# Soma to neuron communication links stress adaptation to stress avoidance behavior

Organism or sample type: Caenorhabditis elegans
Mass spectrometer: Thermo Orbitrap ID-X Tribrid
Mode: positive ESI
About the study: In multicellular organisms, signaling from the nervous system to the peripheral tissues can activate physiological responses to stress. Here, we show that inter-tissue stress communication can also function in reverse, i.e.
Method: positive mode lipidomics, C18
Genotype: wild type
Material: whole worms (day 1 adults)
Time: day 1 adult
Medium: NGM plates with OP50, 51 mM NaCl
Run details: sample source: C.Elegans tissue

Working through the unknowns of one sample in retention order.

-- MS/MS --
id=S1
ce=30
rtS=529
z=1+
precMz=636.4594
[73.9113,19%]
[151.3186,18%]
[165.5910,21%]
[456.9917,20%]
[495.4407,100%] C31H59O4+ loss of C2H8NO4P
Annotation: Composition C33H67NO8P+; not identified further. (p = 0.98)

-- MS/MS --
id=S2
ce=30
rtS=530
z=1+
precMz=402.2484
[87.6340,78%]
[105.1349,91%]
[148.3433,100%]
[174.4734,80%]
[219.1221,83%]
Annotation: Best ion formula, uncertain: C20H36NO7+. A better scan would help confirm this. Much of the strong signal is not assigned to this ion.

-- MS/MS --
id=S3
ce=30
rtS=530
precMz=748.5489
[102.9820,44%]
[137.8388,43%]
[140.0360,39%]
[300.8132,42%]
[339.2907,100%] C24H37N+•
[522.8729,48%]
[589.5173,83%] C38H69O4+ loss of C2H10NO5P
Annotation: Best ion formula, uncertain: C40H79NO9P+. (p = 0.57)
